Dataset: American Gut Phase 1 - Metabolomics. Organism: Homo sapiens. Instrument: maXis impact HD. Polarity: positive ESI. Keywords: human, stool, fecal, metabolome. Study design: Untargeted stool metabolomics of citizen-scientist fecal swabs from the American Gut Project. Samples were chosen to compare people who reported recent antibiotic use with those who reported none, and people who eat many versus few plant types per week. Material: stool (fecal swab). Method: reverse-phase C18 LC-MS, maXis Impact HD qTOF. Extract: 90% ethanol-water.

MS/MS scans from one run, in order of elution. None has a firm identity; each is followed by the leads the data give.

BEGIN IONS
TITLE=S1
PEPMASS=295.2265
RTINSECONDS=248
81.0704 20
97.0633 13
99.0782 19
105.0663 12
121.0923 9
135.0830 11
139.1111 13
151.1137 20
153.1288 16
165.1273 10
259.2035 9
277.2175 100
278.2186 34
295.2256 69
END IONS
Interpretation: Ion formula C18H31O3+; adduct and structure open.

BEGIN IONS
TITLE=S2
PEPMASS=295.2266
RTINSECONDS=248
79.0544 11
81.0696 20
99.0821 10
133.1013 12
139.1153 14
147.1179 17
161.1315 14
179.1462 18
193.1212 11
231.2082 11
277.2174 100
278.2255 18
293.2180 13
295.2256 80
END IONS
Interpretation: Ion formula C18H31O3+; adduct and structure open.

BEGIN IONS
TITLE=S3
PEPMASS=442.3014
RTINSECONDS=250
80.0543 3
89.0569 4
143.1059 100 C8H15O2+
144.1103 8
177.1107 4
188.1177 4
235.1672 5
253.1109 4
337.2075 4
410.2881 4
425.2772 13
431.1198 4
440.2596 4
442.3053 14 C20H44NO9+ (precursor)
END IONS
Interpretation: Tentatively CCCCCC(=O)OCCOCCOCCOCCOCCOCCOCCO (C20H40O9, [M+NH4]+). This scan alone may not settle the call.
Chance of each structure for C20H40O9 [M+NH4]+: CCCCCC(=O)OCCOCCOCCOCCOCCOCCOCCO 0.60; none of these 0.40

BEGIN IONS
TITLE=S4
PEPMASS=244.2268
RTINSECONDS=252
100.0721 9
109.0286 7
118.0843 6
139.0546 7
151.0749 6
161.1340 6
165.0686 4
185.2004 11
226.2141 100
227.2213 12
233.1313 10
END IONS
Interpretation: Tentative composition C14H30NO2+. This scan alone may not settle the call.

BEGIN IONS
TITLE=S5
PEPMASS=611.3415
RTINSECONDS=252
108.0797 11 C7H10N+
137.0965 10 C9H13O+
150.0894 16 C7H10N4+•
157.0848 10 C8H13O3+
167.0859 17 C13H11+
168.1021 61 C9H14NO2+
243.1479 10 C15H19N2O+
275.1731 26
293.1844 100 C16H25N2O3+
567.1719 10
593.3661 14
603.3382 11
609.3341 13
611.3405 42 C33H47N4O7+ (precursor)
END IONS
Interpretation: Tentative composition C33H47N4O7+. This scan alone may not settle the call.

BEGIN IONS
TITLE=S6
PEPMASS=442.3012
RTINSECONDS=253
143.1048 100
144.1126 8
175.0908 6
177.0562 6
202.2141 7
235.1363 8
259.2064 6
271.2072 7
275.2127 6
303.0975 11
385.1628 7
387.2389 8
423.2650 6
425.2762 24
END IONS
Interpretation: Tentative composition C20H44NO9+. This scan alone may not settle the call. Some main peaks are unassigned, so the spectrum may be mixed.

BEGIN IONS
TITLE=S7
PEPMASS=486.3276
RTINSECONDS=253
89.0609 9
124.0804 4
133.0857 11
143.1064 100 C8H15O2+
144.1108 6
145.1031 5
177.1105 5
325.2153 3
419.0662 5
469.3011 43 C22H45O10+ loss of NH3
483.2065 3
484.2656 3
484.3810 3
486.3315 24 C22H48NO10+ (precursor)
END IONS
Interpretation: Tentative composition C22H48NO10+. This ion alone may not settle the call.

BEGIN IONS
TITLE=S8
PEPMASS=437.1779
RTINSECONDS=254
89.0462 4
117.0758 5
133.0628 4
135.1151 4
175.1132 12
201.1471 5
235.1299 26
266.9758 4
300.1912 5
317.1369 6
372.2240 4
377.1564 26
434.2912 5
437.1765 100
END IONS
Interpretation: Tentative composition C20H30NaO9+.

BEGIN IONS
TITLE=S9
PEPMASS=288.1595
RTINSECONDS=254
96.0534 3
109.1037 4
123.1119 3
138.1280 25 C9H16N+
154.1212 10
166.1220 88 C10H16NO+
167.1259 16
168.0802 3
201.1550 3
211.1379 5
226.1565 3
266.1759 4
271.1648 3
288.1601 100 C17H22NO3+ (precursor)
END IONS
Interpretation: Likely formula C17H21NO3 ([M+H]+, ion C17H22NO3+). This scan alone may not settle the call.

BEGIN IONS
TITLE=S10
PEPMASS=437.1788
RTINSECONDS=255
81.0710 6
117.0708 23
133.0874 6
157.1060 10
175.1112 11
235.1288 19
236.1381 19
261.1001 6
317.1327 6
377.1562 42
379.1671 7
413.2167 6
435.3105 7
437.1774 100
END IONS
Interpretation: Tentative composition C20H30NaO9+. This scan alone may not settle the call.

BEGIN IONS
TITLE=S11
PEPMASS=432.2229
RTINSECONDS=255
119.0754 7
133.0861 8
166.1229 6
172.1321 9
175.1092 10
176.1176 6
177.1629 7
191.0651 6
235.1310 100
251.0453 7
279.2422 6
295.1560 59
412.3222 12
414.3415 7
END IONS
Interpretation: Ion formula C20H34NO9+; adduct and structure open. This scan alone may not settle the call.

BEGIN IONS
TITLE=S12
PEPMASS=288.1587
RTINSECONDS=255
135.0424 5
136.1103 4
138.1292 9
154.1208 4
156.8501 4
166.1227 100 C10H16NO+
167.1271 6
194.1177 12 C11H16NO2+ loss of C6H6O
232.1211 4
250.2160 4
261.1292 4
269.9175 3
272.1634 4
288.1595 75 C17H22NO3+ (precursor)
END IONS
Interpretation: Likely formula C17H21NO3 ([M+H]+, ion C17H22NO3+).

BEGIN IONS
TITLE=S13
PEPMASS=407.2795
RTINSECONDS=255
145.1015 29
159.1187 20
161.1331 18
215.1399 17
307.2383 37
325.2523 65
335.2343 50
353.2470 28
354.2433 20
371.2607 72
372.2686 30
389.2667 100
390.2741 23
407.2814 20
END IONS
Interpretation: Likely formula C24H38O5 ([M+H]+, ion C24H39O5+).

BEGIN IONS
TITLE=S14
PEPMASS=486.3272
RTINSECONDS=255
89.0608 22
133.0863 15
143.1067 100 C8H15O2+
161.1334 13
165.0878 7
166.1255 7
177.1116 11
179.1454 7
202.2079 8
430.3382 8
469.2993 31 C22H45O10+ loss of NH3
470.3177 9
484.3613 15
486.3240 35 C22H48NO10+ (precursor)
END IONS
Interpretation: Likely formula C22H44O10 ([M+NH4]+, ion C22H48NO10+). This scan alone may not settle the call.
Chance of each structure for C22H44O10 [M+NH4]+: CCCCCC(=O)OCCOCCOCCOCCOCCOCCOCCOCCO 0.41; none of these 0.59

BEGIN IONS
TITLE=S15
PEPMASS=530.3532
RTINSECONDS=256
89.0603 39 C4H9O2+
102.0665 12
124.0814 8
133.0865 34
143.1068 100 C8H15O2+
144.1102 12
146.0937 11
168.1075 8
177.1113 17
221.1421 8
243.1514 7
513.3262 33 C24H49O11+ loss of NH3
514.3344 12
530.3544 56 C24H52NO11+ (precursor)
END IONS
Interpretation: Tentatively CCCCCC(=O)OCCOCCOCCOCCOCCOCCOCCOCCOCCO (C24H48O11, [M+NH4]+). Class: Fatty Acyls. This scan alone may not settle the call.
Chance of each structure for C24H48O11 [M+NH4]+: CCCCCC(=O)OCCOCCOCCOCCOCCOCCOCCOCCOCCO 0.67; none of these 0.33

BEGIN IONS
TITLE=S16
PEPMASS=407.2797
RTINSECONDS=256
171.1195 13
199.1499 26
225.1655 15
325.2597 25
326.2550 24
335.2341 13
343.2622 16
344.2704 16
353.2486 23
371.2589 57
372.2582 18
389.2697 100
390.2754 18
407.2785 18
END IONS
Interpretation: Ion formula C24H39O5+; adduct and structure open. This scan alone may not settle the call.

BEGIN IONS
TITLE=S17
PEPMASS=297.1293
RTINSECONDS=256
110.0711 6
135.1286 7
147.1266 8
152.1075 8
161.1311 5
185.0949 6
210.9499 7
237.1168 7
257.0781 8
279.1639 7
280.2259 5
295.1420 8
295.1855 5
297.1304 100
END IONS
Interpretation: Tentative composition C13H22NaO6+. This scan alone may not settle the call.

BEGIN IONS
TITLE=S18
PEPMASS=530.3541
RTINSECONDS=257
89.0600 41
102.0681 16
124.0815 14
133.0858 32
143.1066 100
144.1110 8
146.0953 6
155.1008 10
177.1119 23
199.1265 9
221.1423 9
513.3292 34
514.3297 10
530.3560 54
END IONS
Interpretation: Fragments with one fitting formula: 143.1066 C8H15O2+.

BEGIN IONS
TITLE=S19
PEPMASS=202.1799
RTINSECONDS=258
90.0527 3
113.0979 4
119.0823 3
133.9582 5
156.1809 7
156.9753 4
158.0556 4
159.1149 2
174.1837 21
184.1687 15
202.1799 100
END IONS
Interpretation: Likely formula C11H23NO2 ([M+H]+, ion C11H24NO2+).

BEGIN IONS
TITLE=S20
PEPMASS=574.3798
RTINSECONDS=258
89.0602 25 C4H9O2+
124.0782 6
133.0849 31
143.1062 76 C8H15O2+
144.0756 14
144.1128 9
177.1129 13
221.1418 9
243.1524 9
275.1864 7
277.1013 7
351.2054 6
557.3491 27
574.3793 100 C26H56NO12+ (precursor)
END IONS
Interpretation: Tentatively CCCCCC(=O)OCCOCCOCCOCCOCCOCCOCCOCCOCCOCCO (C26H52O12, [M+NH4]+).
Chance of each structure for C26H52O12 [M+NH4]+: CCCCCC(=O)OCCOCCOCCOCCOCCOCCOCCOCCOCCOCCO 0.64; CCC(C)(C)C(=O)OCCOCCOCCOCCOCCOCCOCCOCCOCCOCCO 0.04; none of these 0.32

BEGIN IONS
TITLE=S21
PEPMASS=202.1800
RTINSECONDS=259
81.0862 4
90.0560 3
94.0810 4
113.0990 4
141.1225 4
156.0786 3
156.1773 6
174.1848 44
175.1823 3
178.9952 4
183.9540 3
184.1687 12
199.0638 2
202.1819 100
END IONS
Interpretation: Precursor loses H2O to 184.1687, CO to 174.1848. Candidate ion formulas, none certain: C11H24NO2+ 0.85. The first would be C11H23NO2 as [M+H]+. Under C11H24NO2+: main product ions: 184.1687 C11H22NO+, 174.1848 C10H24NO+.

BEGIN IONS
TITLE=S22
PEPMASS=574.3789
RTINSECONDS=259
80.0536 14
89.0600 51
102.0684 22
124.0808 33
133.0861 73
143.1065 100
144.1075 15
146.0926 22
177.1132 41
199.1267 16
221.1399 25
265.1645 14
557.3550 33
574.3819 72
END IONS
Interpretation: Fragments with one fitting formula: 143.1065 C8H15O2+, 89.0600 C4H9O2+. Possible markers: 89.0600 (polyethylene glycol unit).

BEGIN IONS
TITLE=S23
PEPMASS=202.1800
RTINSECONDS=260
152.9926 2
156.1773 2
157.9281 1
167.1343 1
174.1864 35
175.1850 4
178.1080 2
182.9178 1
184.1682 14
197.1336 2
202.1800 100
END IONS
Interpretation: Ion formula C11H24NO2+; adduct and structure open. This scan alone may not settle the call.

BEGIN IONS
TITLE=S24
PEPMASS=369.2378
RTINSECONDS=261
154.1229 100 C9H16NO+
155.1257 7
155.9717 5
159.1027 6
172.0728 5
172.1336 17 C9H18NO2+
180.1074 7
183.1170 5 C14H15+
224.1580 5
246.0572 5
336.9528 5
367.1464 8
367.1698 11
369.2404 48 C19H33N2O5+ (precursor)
END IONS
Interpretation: Tentative composition C19H33N2O5+.

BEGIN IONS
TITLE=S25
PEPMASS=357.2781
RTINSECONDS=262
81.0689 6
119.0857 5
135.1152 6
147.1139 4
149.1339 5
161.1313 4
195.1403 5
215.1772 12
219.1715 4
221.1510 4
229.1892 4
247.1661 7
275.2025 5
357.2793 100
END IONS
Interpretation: Ion formula C24H37O2+; adduct and structure open.

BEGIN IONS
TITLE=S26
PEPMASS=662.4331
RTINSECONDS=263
87.0462 14
89.0601 51 C4H9O2+
133.0812 12
135.1188 13
143.1068 90 C8H15O2+
144.1089 24
177.1136 27
210.0958 14 C7H16NO6+
221.1458 15
225.1160 11
350.2046 9
596.9628 11
645.4147 17
662.4323 100 C30H64NO14+ (precursor)
END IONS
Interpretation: Ion formula C30H64NO14+; adduct and structure open. This scan alone may not settle the call.

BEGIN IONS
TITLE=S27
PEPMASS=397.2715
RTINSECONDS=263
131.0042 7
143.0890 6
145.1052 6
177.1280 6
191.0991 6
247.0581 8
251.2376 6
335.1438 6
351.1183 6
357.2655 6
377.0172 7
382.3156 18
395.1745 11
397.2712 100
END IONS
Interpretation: Tentative composition C24H38NaO3+. This scan alone may not settle the call.

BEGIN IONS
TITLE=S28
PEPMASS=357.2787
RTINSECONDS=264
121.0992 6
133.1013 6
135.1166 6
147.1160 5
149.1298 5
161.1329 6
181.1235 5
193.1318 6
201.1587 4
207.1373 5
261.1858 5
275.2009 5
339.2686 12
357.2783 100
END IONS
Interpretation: Ion formula C24H37O2+; adduct and structure open.

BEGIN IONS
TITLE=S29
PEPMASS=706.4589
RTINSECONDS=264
89.0579 19
111.0788 10
133.0864 13
135.1158 9 C10H15+
143.1068 100 C8H15O2+
177.1042 10
397.2531 19
404.7561 8
421.2443 8
430.9910 9
625.8884 12
689.4274 13
704.2805 8
706.4570 86 C32H68NO15+ (precursor)
END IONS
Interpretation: Tentative composition C32H68NO15+. This scan alone may not settle the call.
